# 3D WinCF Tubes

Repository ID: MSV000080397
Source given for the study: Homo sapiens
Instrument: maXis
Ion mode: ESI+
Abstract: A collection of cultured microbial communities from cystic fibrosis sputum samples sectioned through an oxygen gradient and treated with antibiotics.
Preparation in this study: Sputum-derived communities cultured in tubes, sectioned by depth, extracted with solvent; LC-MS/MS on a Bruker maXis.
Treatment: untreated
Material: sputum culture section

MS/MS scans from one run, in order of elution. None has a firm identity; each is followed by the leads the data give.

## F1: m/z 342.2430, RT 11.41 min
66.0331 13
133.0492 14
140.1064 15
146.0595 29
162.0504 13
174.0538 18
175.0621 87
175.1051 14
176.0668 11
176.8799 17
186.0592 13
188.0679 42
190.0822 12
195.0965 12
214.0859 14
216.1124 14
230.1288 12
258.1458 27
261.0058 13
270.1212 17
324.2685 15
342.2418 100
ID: Best ion formula, uncertain: C22H32NO2+.

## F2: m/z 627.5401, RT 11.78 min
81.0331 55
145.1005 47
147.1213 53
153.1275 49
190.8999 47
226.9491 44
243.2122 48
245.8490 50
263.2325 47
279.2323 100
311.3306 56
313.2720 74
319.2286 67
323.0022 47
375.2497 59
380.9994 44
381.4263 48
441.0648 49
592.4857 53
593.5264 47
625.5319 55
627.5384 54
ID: Best ion formula, uncertain: C37H72NO6+. The selected precursor is its M+1 isotope peak.

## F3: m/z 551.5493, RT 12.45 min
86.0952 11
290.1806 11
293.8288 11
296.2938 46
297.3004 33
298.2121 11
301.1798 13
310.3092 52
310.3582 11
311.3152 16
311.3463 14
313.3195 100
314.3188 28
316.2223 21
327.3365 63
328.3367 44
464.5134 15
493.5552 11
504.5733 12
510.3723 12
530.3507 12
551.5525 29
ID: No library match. Tentative formulas, best first: C35H71N2O2+ (67% of fragment height). By mass alone: 86.0952 C5H12N+.
